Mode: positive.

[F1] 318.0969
strong (>30%): 95.0499 [C6H7O+] 109.0285 [C6H5O2+] 140.0351 [C6H6NO3+] 204.0650 220.0973 [C12H14NO3+ (C4H2O3 lost)] 236.0559 [C11H10NO5+ (C5H6O lost)] 272.0918 272.1288 300.0884 [C16H14NO5+ (H2O lost)] 318.0973 [C16H16NO6+ precursor]
medium (5-30%): 70.0657 [C4H8N+] 86.0969 170.0970 [C12H12N+] 191.1269 193.0865 [C11H13O3+] 202.0873 [C12H12NO2+] 230.0821 [C13H12NO3+ (C3H4O3 lost)] 232.0978 [C13H14NO3+ (C3H2O3 lost)] 244.1332 248.0921 [C13H14NO4+ (C3H2O2 lost)] 254.1166 258.0771 [C14H12NO4+ (C2H4O2 lost)] 258.1136 273.1238 274.1082 [C15H16NO4+ (CO2 lost)] 290.1385 300.1249 301.0719 [C16H13O6+ (NH3 lost)]
-> C16H16NO6+; most likely C16H15NO6 as [M+H]+. No structure assigned. Estimated probability 0.83. Elutes at 612 s.

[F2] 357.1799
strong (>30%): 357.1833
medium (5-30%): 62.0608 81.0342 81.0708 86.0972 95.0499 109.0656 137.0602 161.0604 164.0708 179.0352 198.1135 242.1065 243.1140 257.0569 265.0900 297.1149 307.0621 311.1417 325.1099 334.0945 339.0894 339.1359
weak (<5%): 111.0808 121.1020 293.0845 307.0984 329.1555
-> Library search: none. No confident formula. Fragments with one fitting formula: 121.1020 C9H13+, 111.0808 C7H11O+, 109.0656 C7H9O+, 95.0499 C6H7O+, 86.0972 C5H12N+, 81.0708 C6H9+, 81.0342 C5H5O+, 62.0608 C2H8NO+. Elutes at 613 s.

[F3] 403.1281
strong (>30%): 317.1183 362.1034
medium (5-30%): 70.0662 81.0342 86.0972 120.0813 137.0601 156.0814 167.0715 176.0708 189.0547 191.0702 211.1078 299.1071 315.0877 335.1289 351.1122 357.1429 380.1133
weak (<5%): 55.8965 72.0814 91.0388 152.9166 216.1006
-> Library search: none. Formula candidates: C15H23N4O7S+, score 0.23. Fragments with one fitting formula: 167.0715 C9H11O3+, 156.0814 C11H10N+, 120.0813 C8H10N+, 86.0972 C5H12N+, 81.0342 C5H5O+. Elutes at 614 s.

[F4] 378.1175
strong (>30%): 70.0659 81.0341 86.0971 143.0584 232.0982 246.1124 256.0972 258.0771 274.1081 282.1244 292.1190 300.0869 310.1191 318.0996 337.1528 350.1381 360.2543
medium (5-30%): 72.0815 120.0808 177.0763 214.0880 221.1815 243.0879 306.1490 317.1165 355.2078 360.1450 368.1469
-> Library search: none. No confident formula. Neutral losses: C3H2O3 to 292.1190. Fragments with one fitting formula: 120.0808 C8H10N+, 86.0971 C5H12N+, 81.0341 C5H5O+, 72.0815 C4H10N+, 70.0659 C4H8N+. Elutes at 613 s.

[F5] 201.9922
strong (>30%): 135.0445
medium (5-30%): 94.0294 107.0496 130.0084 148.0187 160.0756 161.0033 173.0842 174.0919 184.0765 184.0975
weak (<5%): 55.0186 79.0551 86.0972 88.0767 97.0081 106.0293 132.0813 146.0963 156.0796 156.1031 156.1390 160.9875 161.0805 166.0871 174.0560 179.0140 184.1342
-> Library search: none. No confident formula. Fragments with one fitting formula: 94.0294 C5H4NO+. Elutes at 615 s.

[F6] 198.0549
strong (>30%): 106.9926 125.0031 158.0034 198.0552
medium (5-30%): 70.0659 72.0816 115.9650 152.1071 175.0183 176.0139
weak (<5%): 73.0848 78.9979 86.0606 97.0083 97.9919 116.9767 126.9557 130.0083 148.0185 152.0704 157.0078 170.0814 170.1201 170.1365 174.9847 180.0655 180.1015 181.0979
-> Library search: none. No confident formula. Neutral losses: C3H9NO2 to 106.9926. Fragments with one fitting formula: 72.0816 C4H10N+, 70.0659 C4H8N+. Elutes at 614 s.

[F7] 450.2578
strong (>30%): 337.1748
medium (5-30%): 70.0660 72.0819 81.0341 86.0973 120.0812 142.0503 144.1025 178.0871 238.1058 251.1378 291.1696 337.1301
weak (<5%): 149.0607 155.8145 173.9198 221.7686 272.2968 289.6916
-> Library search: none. No confident formula. Fragments with one fitting formula: 144.1025 C7H14NO2+, 142.0503 C6H8NO3+, 120.0812 C8H10N+, 86.0973 C5H12N+, 81.0341 C5H5O+, 70.0660 C4H8N+. Elutes at 612 s.

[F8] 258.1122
strong (>30%): 119.0497 [C8H7O+] 125.0238 [C6H5O3+] 135.0921 216.1033 [C13H14NO2+ (C2H2O lost)] 230.1184 [C14H16NO2+ (CO lost)] 231.0653 240.1028 [C15H14NO2+ (H2O lost)] 244.1216 258.1126 [C15H16NO3+ precursor]
medium (5-30%): 95.0132 [C5H3O2+] 126.0557 [C6H8NO2+] 143.0579 143.0858 [C11H11+] 153.1029 159.0680 [C10H9NO+•] 164.1077 171.0810 [C12H11O+ (C3H5NO2 lost)] 185.0607 [C12H9O2+ (C3H7NO lost)] 186.1286 [C13H16N+ (C2O3 lost)] 188.1074 [C12H14NO+ (C3H2O2 lost)] 198.0914 [C13H12NO+ (C2H4O2 lost)] 212.0736 212.1072 [C14H14NO+ (CH2O2 lost)] 212.1290 214.1231 [C14H16NO+ (CO2 lost)] 230.0851 230.1400 240.0677
-> Composition C15H16NO3+; not identified further. A better scan would help confirm this. Estimated probability 0.93. Elutes at 613 s.
Candidates for C15H15NO3 [M+H]+, with the chance of each: tolmetin, Cc1ccc(C(=O)c2ccc(CC(=O)O)n2C)cc1 0.18; other 0.82

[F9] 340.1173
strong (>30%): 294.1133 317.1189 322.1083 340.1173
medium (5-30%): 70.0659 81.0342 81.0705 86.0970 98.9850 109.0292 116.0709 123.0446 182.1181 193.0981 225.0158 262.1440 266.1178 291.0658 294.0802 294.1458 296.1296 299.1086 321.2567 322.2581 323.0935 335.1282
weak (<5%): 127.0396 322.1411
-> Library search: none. No confident formula. Neutral losses: H2O to 322.1083, CH2O2 to 294.1133. Fragments with one fitting formula: 123.0446 C7H7O2+, 116.0709 C5H10NO2+, 109.0292 C6H5O2+, 86.0970 C5H12N+, 81.0705 C6H9+, 81.0342 C5H5O+, 70.0659 C4H8N+. Elutes at 614 s.

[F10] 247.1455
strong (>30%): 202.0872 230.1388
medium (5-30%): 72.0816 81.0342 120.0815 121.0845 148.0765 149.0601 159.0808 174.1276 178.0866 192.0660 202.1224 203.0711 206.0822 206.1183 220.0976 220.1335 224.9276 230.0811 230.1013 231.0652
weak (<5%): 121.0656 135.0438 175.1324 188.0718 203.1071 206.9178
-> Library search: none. No confident formula. Fragments with one fitting formula: 120.0815 C8H10N+, 81.0342 C5H5O+, 72.0816 C4H10N+. Elutes at 614 s.

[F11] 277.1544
strong (>30%): 81.0342 [C5H5O+] 93.0705 [C7H9+] 95.0862 [C7H11+] 107.0863 [C8H11+] 121.0652 [C8H9O+] 121.1017 [C9H13+] 135.1170 [C10H15+] 229.0868 231.1223 259.1442 277.1539 [C15H21N2O3+ precursor]
medium (5-30%): 67.0548 [C5H7+] 69.0705 [C5H9+] 79.0550 [C6H7+] 81.0706 [C6H9+] 83.0860 [C6H11+] 86.0969 [C5H12N+] 105.0704 [C8H9+] 109.1013 [C8H13+] 111.0806 [C7H11O+] 119.0857 [C9H11+] 133.1014 [C10H13+] 136.0759 [C8H10NO+] 147.1170 [C11H15+] 149.1327 [C11H17+] 163.1484 [C12H19+] 231.1480 259.1146
-> Tentative composition C15H21N2O3+. Estimated probability 0.86. Elutes at 612 s.

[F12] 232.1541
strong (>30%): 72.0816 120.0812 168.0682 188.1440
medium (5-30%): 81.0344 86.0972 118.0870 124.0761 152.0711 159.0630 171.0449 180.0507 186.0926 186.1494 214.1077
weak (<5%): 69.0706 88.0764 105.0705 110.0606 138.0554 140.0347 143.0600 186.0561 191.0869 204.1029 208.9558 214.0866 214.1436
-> Composition C11H22NO4+; not identified further. Elutes at 612 s.

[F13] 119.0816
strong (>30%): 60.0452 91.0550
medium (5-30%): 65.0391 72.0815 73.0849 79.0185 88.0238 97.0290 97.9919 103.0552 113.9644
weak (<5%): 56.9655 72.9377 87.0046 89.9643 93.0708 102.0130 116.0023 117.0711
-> Tentative composition C4H11N2O2+. Another ion of the same compound would help confirm this. Some main peaks are unassigned, so the spectrum may be mixed. Elutes at 614 s.

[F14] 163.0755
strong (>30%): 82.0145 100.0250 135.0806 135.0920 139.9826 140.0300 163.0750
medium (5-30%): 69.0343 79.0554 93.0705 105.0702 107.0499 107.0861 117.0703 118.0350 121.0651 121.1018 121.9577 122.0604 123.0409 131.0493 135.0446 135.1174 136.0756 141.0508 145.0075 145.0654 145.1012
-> Composition C10H11O2+; not identified further. Elutes at 615 s.

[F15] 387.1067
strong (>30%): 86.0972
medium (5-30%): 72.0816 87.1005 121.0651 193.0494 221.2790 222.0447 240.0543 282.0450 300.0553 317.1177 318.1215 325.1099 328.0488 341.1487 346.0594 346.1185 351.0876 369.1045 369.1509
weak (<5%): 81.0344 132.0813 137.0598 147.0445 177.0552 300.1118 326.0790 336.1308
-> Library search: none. No confident formula. Neutral losses: 2 H2O to 351.0876. Fragments with one fitting formula: 121.0651 C8H9O+, 86.0972 C5H12N+, 72.0816 C4H10N+. Elutes at 612 s.

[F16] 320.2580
strong (>30%): 320.2595 [C20H34NO2+ precursor]
medium (5-30%): 86.0972 [C5H12N+] 120.0813 [C8H10N+] 128.1075 [C7H14NO+] 134.0969 [C9H12N+] 166.0867 [C9H12NO2+] 225.1605 292.2029
weak (<5%): 69.0704 80.0619 156.1023 [C8H14NO2+] 162.0916 [C10H12NO+] 163.0756 206.0816 218.0818 232.1347 233.1665 261.1599 264.2080 274.1102 274.1446 275.1416 280.1354 292.2415 293.2056 302.1037 302.1401 302.2485 [C20H32NO+ (H2O lost)]
-> C20H34NO2+; most likely C20H33NO2 as [M+H]+. No structure assigned. Estimated probability 0.84. Elutes at 613 s.

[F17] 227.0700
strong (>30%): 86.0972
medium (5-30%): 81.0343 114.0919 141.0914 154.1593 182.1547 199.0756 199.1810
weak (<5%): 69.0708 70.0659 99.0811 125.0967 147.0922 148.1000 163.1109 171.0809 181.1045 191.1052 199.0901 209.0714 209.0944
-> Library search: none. No confident formula. Fragments with one fitting formula: 86.0972 C5H12N+, 81.0343 C5H5O+. Elutes at 612 s.

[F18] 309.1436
strong (>30%): 135.0920 [C8H11N2+] 177.0553 [C10H9O3+] 195.0769 [C9H11N2O3+] 223.1454 [C12H19N2O2+ (C3H2O3 lost)] 263.1387 273.1589 291.1699
medium (5-30%): 72.0814 [C4H10N+] 81.0339 [C5H5O+] 81.0707 [C6H9+] 86.0969 [C5H12N+] 93.0703 [C7H9+] 99.0808 [C6H11O+] 107.0858 [C8H11+] 109.0653 [C7H9O+] 121.1012 [C9H13+] 123.0802 [C8H11O+] 149.1075 [C9H13N2+] 183.1496 196.0952 205.1345 [C12H17N2O+] 231.1492 233.1283 249.1611 263.1743 267.1504 277.0858 291.2074
-> Tentative composition C15H21N2O5+. A better scan would help confirm this. Estimated probability 0.57. Elutes at 615 s.

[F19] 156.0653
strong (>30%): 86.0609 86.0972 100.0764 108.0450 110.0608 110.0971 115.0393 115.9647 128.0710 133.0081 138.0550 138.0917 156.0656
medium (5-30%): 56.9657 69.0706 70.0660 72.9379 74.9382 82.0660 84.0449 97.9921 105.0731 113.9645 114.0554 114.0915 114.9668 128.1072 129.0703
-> Tentative composition C7H10NO3+. The call may need more than this one scan. Elutes at 613 s.

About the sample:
Source given for the study: cereal vinegar sediment (food)
Acquired on: Q Exactive HF-X
Run details: extract: 80% methanol; material: cereal vinegar sediment; method: positive mode, HSS T3, Q Exactive HF-X
Data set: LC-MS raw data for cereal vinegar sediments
